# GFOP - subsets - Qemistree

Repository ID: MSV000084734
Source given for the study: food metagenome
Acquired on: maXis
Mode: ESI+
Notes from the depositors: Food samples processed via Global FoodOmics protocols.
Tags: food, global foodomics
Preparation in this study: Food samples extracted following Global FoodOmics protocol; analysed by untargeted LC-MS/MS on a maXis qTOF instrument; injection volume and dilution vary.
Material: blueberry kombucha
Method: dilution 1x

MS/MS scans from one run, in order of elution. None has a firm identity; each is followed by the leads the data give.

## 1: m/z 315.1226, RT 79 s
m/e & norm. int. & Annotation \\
239.0324 & 36 &  \\
216.1198 & 56 &  \\
155.0284 & 42 &  \\
150.0603 & 98 &  \\
149.0580 & 999 & C9H9O2+ (loss of C9H10O3) \\
149.0135 & 106 &  \\
139.0392 & 56 & C7H7O3+ (loss of C11H12O2) \\
130.9975 & 57 & C4H3O5+ (loss of C14H16) \\
121.0282 & 34 &  \\
105.0331 & 234 & C7H5O+ \\
Call: [M+H]+ of C18H18O5; best candidate, uncertain: Diethylene glycol dibenzoate, O=C(OCCOCCOC(=O)c1ccccc1)c1ccccc1.
Possible structures for C18H18O5 [M+H]+ (probability): Diethylene glycol dibenzoate, O=C(OCCOCCOC(=O)c1ccccc1)c1ccccc1 0.67; other 0.33

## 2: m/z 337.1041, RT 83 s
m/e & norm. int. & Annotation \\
337.1031 & 152 & precursor \\
147.0436 & 999 & C9H7O2+ (loss of C9H11NaO3) \\
147.0145 & 41 &  \\
139.0359 & 71 & C5H8NaO3+ (loss of C13H10O2) \\
119.0467 & 150 & C6H8NaO+ \\
91.0534 & 33 &  \\
Call: Likely Diethylene glycol dibenzoate, O=C(OCCOCCOC(=O)c1ccccc1)c1ccccc1 (C18H18O5, [M+Na]+). Another ion of the same compound would help confirm this.

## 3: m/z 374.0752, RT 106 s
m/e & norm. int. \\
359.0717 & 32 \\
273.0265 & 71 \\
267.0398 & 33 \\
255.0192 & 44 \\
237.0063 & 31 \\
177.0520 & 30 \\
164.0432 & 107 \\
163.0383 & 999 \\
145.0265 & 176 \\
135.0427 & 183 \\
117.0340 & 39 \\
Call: No formula scored well. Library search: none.

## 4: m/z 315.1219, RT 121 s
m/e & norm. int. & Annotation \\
287.0648 & 89 &  \\
269.0523 & 41 &  \\
255.0171 & 57 &  \\
237.0058 & 44 &  \\
196.0896 & 77 &  \\
195.0864 & 301 &  \\
171.0997 & 47 &  \\
163.0369 & 395 & C9H7O3+ (loss of C9H12O2) \\
161.0128 & 42 &  \\
150.0639 & 63 &  \\
149.0581 & 999 & C9H9O2+ (loss of C9H10O3) \\
145.0277 & 52 & C9H5O2+ (loss of C9H14O3) \\
138.0633 & 62 &  \\
136.0463 & 38 &  \\
135.0395 & 88 &  \\
130.9968 & 65 & C4H3O5+ (loss of C14H16) \\
124.9897 & 67 &  \\
105.0336 & 291 & C7H5O+ \\
Call: [M+H]+ of C18H18O5; best candidate, uncertain: Diethylene glycol dibenzoate, O=C(OCCOCCOC(=O)c1ccccc1)c1ccccc1.
Possible structures for C18H18O5 [M+H]+ (probability): Diethylene glycol dibenzoate, O=C(OCCOCCOC(=O)c1ccccc1)c1ccccc1 0.60; other 0.40

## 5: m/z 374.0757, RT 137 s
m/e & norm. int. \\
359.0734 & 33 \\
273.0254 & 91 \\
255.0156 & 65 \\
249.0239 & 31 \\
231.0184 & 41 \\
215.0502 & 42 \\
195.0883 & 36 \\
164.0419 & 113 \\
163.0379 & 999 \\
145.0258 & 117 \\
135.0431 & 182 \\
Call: No formula scored well. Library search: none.

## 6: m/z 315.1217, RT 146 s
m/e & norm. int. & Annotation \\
239.0454 & 47 &  \\
221.0353 & 37 &  \\
175.0279 & 39 &  \\
153.0152 & 67 &  \\
150.0615 & 85 &  \\
149.0576 & 999 & C9H9O2+ (loss of C9H10O3) \\
149.0106 & 127 &  \\
135.0400 & 54 &  \\
131.0010 & 128 &  \\
106.0363 & 73 &  \\
105.0315 & 248 & C7H5O+ \\
102.0919 & 44 &  \\
Call: [M+H]+ of C18H18O5; best candidate, uncertain: Diethylene glycol dibenzoate, O=C(OCCOCCOC(=O)c1ccccc1)c1ccccc1.
Possible structures for C18H18O5 [M+H]+ (probability): Diethylene glycol dibenzoate, O=C(OCCOCCOC(=O)c1ccccc1)c1ccccc1 0.67; other 0.33

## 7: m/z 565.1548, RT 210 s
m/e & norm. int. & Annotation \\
529.1347 & 368 & C26H25O12+ (loss of 2 H2O) \\
511.1238 & 444 & C26H23O11+ (loss of 3 H2O) \\
499.1238 & 204 & C25H23O11+ (loss of CH6O3) \\
493.1147 & 210 &  \\
481.1125 & 296 & C25H21O10+ (loss of CH8O4) \\
433.0909 & 226 & C24H17O8+ (loss of C2H12O6) \\
428.1061 & 232 &  \\
427.1026 & 805 &  \\
410.0947 & 342 &  \\
409.0913 & 999 &  \\
391.0821 & 767 & C15H19O12+ (loss of C11H10O2) \\
380.0851 & 210 &  \\
379.0804 & 875 &  \\
355.0795 & 233 & C19H15O7+ \\
349.0693 & 317 &  \\
337.0707 & 360 & C19H13O6+ \\
325.0698 & 509 & C18H13O6+ \\
295.0606 & 203 & C17H11O5+ \\
Call: Composition C26H29O14+; not identified further. Likely class: Flavonoids.

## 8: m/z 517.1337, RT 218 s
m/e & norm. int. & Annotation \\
356.0862 & 200 &  \\
355.0813 & 999 & C19H15O7+ (loss of C6H10O5) \\
195.0683 & 50 &  \\
153.0144 & 62 &  \\
139.0366 & 71 &  \\
Call: Best ion formula, uncertain: C25H25O12+.
Possible structures for C25H24O12 [M+H]+ (probability): COc1cc(-c2oc3cc(=O)cc4occc(c2OC2OC(CO)C(O)C(O)C2O)c43)cc(OC)c1O 0.42; COC(=O)c1oc2cc(OC3OC(CO)C(O)C(O)C3O)ccc2c(=O)c1-c1ccc2c(c1)OCCO2 0.03; other 0.55

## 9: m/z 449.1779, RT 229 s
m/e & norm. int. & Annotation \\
449.1776 & 279 & precursor \\
288.1281 & 159 &  \\
288.0603 & 31 &  \\
287.1239 & 999 & C15H20NaO4+ (loss of C6H10O5) \\
287.0539 & 350 &  \\
181.0885 & 35 &  \\
163.0724 & 109 & C8H12NaO2+ \\
135.0791 & 192 & C9H11O+ \\
Call: Ion C21H30NaO9+, likely [M+Na]+ of C21H30O9; structure open.

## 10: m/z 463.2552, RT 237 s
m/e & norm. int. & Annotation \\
419.2386 & 164 &  \\
418.2343 & 552 & C22H32N3O5+ (loss of CH3NO) \\
372.2300 & 98 &  \\
350.1712 & 86 &  \\
333.1437 & 232 &  \\
333.0602 & 213 &  \\
323.1780 & 117 &  \\
322.1750 & 645 & C16H24N3O4+ (loss of C7H11NO2) \\
306.1512 & 164 &  \\
305.1490 & 600 & C16H21N2O4+ (loss of C7H14N2O2) \\
288.1247 & 93 &  \\
259.1441 & 162 & C15H19N2O2+ \\
220.0589 & 357 & C11H10NO4+ \\
210.0909 & 102 & C14H12NO+ \\
209.0911 & 999 & C10H13N2O3+ \\
153.1271 & 87 & C10H17O+ \\
147.0429 & 197 & C9H7O2+ \\
86.0956 & 207 & C5H12N+ \\
Call: Ion C23H35N4O6+, likely [M+H]+ of C23H34N4O6; structure open. A better scan would help confirm this.
Possible structures for C23H34N4O6 [M+H]+ (probability): CCC(C)C(NC(=O)C(Cc1ccccc1)NC(=O)C(N)CO)C(=O)N1CCCC1C(=O)O (in silico) 0.06; CC(C)CC(NC(=O)C(Cc1ccccc1)NC(=O)C(N)CO)C(=O)N1CCCC1C(=O)O (in silico) 0.04; other 0.90

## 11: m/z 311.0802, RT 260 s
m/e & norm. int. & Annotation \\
311.0803 & 240 & precursor \\
245.1026 & 126 & C12H13N4O2+ (loss of H2O2S) \\
230.0793 & 45 &  \\
218.0214 & 92 & C6H8N3O4S+ (*S(=O)(=O)Nc1cc(OC)nc(OC)n1) \\
173.0571 & 69 &  \\
157.0782 & 62 &  \\
156.0759 & 999 & C6H10N3O2+ (*Nc1cc(OC)nc(OC)n1) \\
156.0104 & 396 & C6H6NO2S+ (*S(=O)(=O)c1ccc(N)cc1) \\
155.0678 & 76 &  \\
154.0602 & 94 & C6H8N3O2+ (*Nc1cc(OC)nc(OC)n1) \\
127.0500 & 34 &  \\
108.0435 & 312 & C6H6NO+ \\
92.0492 & 147 & C6H6N+ (*c1ccc(N)cc1) \\
Call: Likely Sulfadimethoxine, COc1cc(NS(=O)(=O)c2ccc(N)cc2)nc(OC)n1 (C12H14N4O4S, [M+H]+). Likely class: Benzene and substituted derivatives.
Possible structures for C12H14N4O4S [M+H]+ (probability): Sulfadimethoxine, COc1cc(NS(=O)(=O)c2ccc(N)cc2)nc(OC)n1 0.79; sulphamoprine, COc1cc(OC)nc(NS(=O)(=O)c2ccc(N)cc2)n1 0.09; Sulfadoxine, COc1ncnc(NS(=O)(=O)c2ccc(N)cc2)c1OC 0.05; other 0.07

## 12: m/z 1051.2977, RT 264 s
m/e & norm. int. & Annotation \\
442.1403 & 34 &  \\
441.1397 & 99 &  \\
310.1003 & 151 &  \\
309.0968 & 941 & C15H17O7+ \\
304.0496 & 84 &  \\
303.0500 & 523 & C15H11O7+ \\
291.0861 & 166 & C15H15O6+ \\
279.0871 & 45 &  \\
261.0751 & 32 &  \\
165.0543 & 100 & C9H9O3+ \\
163.0592 & 49 & C6H11O5+ \\
148.0466 & 62 &  \\
147.0431 & 999 & C9H7O2+ \\
145.0489 & 201 & C6H9O4+ \\
133.0477 & 43 & C5H9O4+ \\
129.0545 & 45 & C6H9O3+ \\
127.0387 & 62 & C6H7O3+ \\
85.0287 & 50 & C4H5O2+ \\
Call: Ion C47H55O27+, likely [M+H]+ of C47H54O27; structure open. Likely class: Flavonoids.
Possible structures for C47H54O27 [M+H]+ (probability): Camelliquercetiside A, CC1OC(OCC2OC(Oc3c(-c4ccc(O)c(O)c4)oc4cc(O)cc(O)c4c3=O)C(OC(=O)C=Cc3ccc(O)cc3)C(OC3OCC(O)C(O)C3O)C2O)C(O)C(OC2OC(CO)C(O)C(O)C2O)C1O 0.11; other 0.89

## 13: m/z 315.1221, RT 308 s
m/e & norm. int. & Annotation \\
239.0449 & 46 &  \\
150.0635 & 126 &  \\
149.0594 & 999 & C9H9O2+ (loss of C9H10O3) \\
149.0115 & 100 &  \\
131.0001 & 118 &  \\
106.0345 & 40 &  \\
105.0327 & 265 & C7H5O+ \\
Call: [M+H]+ of C18H18O5; best candidate, uncertain: Diethylene glycol dibenzoate, O=C(OCCOCCOC(=O)c1ccccc1)c1ccccc1.
Possible structures for C18H18O5 [M+H]+ (probability): Diethylene glycol dibenzoate, O=C(OCCOCCOC(=O)c1ccccc1)c1ccccc1 0.68; other 0.32

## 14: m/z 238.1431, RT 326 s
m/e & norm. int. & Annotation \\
238.1445 & 106 & precursor \\
179.1249 & 82 &  \\
178.1216 & 999 & C11H16NO+ (loss of C2H4O2) \\
150.1271 & 67 & C10H16N+ (loss of C3H4O3) \\
149.0807 & 31 &  \\
148.0740 & 151 & C9H10NO+ (loss of C4H10O2) \\
137.0944 & 39 &  \\
136.1109 & 285 & C9H14N+ (loss of C4H6O3) \\
119.0840 & 55 & C9H11+ (loss of C4H9NO3) \\
109.0639 & 92 & C7H9O+ (loss of C6H11NO2) \\
Call: Ion C13H20NO3+, likely [M+H]+ of C13H19NO3; structure open.

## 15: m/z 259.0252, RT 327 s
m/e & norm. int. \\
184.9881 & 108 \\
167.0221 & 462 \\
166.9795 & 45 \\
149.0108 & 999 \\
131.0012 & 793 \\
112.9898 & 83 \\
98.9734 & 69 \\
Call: Likely metal adduct ion.

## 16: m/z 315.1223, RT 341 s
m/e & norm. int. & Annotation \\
179.0065 & 43 &  \\
169.0116 & 42 & C7H5O5+ (loss of C11H14) \\
167.0201 & 56 &  \\
150.0603 & 128 &  \\
149.0597 & 999 & C9H9O2+ (loss of C9H10O3) \\
149.0110 & 187 &  \\
131.0002 & 69 &  \\
105.0337 & 270 & C7H5O+ \\
Call: [M+H]+ of C18H18O5; best candidate, uncertain: Diethylene glycol dibenzoate, O=C(OCCOCCOC(=O)c1ccccc1)c1ccccc1.
Possible structures for C18H18O5 [M+H]+ (probability): Diethylene glycol dibenzoate, O=C(OCCOCCOC(=O)c1ccccc1)c1ccccc1 0.68; other 0.32

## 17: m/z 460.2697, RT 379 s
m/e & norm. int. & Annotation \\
415.2094 & 40 & C24H31O6+ (loss of C2H7N) \\
281.1354 & 37 &  \\
147.0645 & 45 & C6H11O4+ \\
136.0827 & 53 &  \\
135.0793 & 631 & C9H11O+ \\
133.0638 & 41 & C9H9O+ \\
129.0538 & 54 & C6H9O3+ \\
120.0891 & 122 &  \\
119.0849 & 999 & C9H11+ \\
111.0430 & 30 &  \\
107.0848 & 112 & C8H11+ \\
Call: Best ion formula, uncertain: C26H38NO6+. A better scan would help confirm this.

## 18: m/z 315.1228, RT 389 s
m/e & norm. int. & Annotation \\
300.2903 & 47 &  \\
282.2815 & 68 &  \\
239.0431 & 58 &  \\
151.0641 & 54 &  \\
150.0621 & 86 &  \\
149.0585 & 999 & C9H9O2+ (loss of C9H10O3) \\
149.0107 & 132 &  \\
130.9995 & 93 &  \\
105.0327 & 301 & C7H5O+ \\
Call: [M+H]+ of C18H18O5; best candidate, uncertain: Diethylene glycol dibenzoate, O=C(OCCOCCOC(=O)c1ccccc1)c1ccccc1.
Possible structures for C18H18O5 [M+H]+ (probability): Diethylene glycol dibenzoate, O=C(OCCOCCOC(=O)c1ccccc1)c1ccccc1 0.68; other 0.32

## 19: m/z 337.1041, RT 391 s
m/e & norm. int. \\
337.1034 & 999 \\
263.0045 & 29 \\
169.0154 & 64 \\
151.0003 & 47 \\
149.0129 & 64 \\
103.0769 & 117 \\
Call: Composition C18H18NaO5+; not identified further. Another ion of the same compound would help confirm this.

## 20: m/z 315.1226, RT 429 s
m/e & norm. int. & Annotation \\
193.0385 & 65 &  \\
150.0599 & 91 &  \\
149.0593 & 999 & C9H9O2+ (loss of C9H10O3) \\
149.0146 & 87 &  \\
130.9995 & 112 &  \\
106.0358 & 54 &  \\
105.0328 & 289 & C7H5O+ \\
98.9727 & 50 &  \\
Call: [M+H]+ of C18H18O5; best candidate, uncertain: Diethylene glycol dibenzoate, O=C(OCCOCCOC(=O)c1ccccc1)c1ccccc1.
Possible structures for C18H18O5 [M+H]+ (probability): Diethylene glycol dibenzoate, O=C(OCCOCCOC(=O)c1ccccc1)c1ccccc1 0.68; other 0.32

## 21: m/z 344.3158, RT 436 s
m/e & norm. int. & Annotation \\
285.2977 & 158 &  \\
284.2939 & 999 & C18H38NO+ (loss of C2H4O2) \\
267.2889 & 43 &  \\
266.2832 & 245 & C18H36N+ (loss of C2H6O3) \\
255.2876 & 92 &  \\
254.2835 & 493 & C17H36N+ (loss of C3H6O3) \\
240.2687 & 103 & C16H34N+ (loss of C4H8O3) \\
163.0744 & 101 &  \\
149.0084 & 30 &  \\
109.1008 & 53 & C8H13+ \\
105.0327 & 87 &  \\
95.0850 & 79 & C7H11+ \\
81.0689 & 54 & C6H9+ \\
Call: A weak lead: Cer 20:0;O2, C20H41NO3, [M+H]+.

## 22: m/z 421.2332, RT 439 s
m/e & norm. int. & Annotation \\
421.2331 & 999 & precursor \\
419.1822 & 703 &  \\
419.1303 & 46 &  \\
322.1447 & 94 &  \\
321.1420 & 502 & C12H27NaO6P+ (loss of C6H12O) \\
285.0993 & 46 &  \\
221.0567 & 197 &  \\
203.0416 & 79 & C6H13NaO4P+ \\
167.0196 & 51 &  \\
149.0123 & 141 &  \\
146.9819 & 408 &  \\
141.0884 & 52 & C6H14NaO2+ \\
130.9966 & 88 &  \\
98.9746 & 57 &  \\
Call: Tri(butoxyethyl)phosphate, CCCCOCCOP(=O)(OCCOCCCC)OCCOCCCC; C18H39O7P, [M+Na]+. No standard was run. Likely class: Organic phosphoric acids and derivatives.
Possible structures for C18H39O7P [M+Na]+ (probability): Tri(butoxyethyl)phosphate, CCCCOCCOP(=O)(OCCOCCCC)OCCOCCCC 0.91; other 0.09

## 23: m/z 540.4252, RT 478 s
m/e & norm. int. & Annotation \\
540.4244 & 199 & precursor \\
366.3311 & 45 &  \\
341.3264 & 205 &  \\
340.3206 & 999 & C21H42NO2+ \\
340.2605 & 38 &  \\
284.2690 & 59 &  \\
283.2589 & 206 &  \\
123.1163 & 152 & C9H15+ \\
102.0929 & 42 &  \\
Call: Ion C31H58NO6+, likely [M+H]+ of C31H57NO6; structure open. Likely class: Fatty Acyls.
Possible structures for C31H57NO6 [M+H]+ (probability): CCCCCCCCCCCCCCCC(=O)OCCN1C(C)(C)CC(OC(=O)CCC(=O)O)CC1(C)C (in silico) 0.23; other 0.77

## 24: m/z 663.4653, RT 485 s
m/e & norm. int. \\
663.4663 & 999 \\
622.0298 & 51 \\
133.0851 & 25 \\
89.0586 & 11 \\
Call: Best ion formula, uncertain: C33H68NaO11+. Another ion of the same compound would help confirm this.

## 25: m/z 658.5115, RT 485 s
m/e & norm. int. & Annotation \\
658.5068 & 309 & precursor \\
460.2862 & 109 &  \\
459.2812 & 874 &  \\
221.1406 & 92 &  \\
177.1121 & 720 & C8H17O4+ \\
133.0860 & 999 & C6H13O3+ \\
89.0583 & 357 & C4H9O2+ \\
Call: Best ion formula, uncertain: C33H72NO11+.
Possible structures for C33H68O11 [M+NH4]+ (probability): C13-Alcohol-10-ethoxylate, CCCCCCCCCCCCCOCCOCCOCCOCCOCCOCCOCCOCCOCCOCCO 0.19; CCCCCCCCCCCC(C)OCCOCCOCCOCCOCCOCCOCCOCCOCCOCCO 0.06; other 0.75
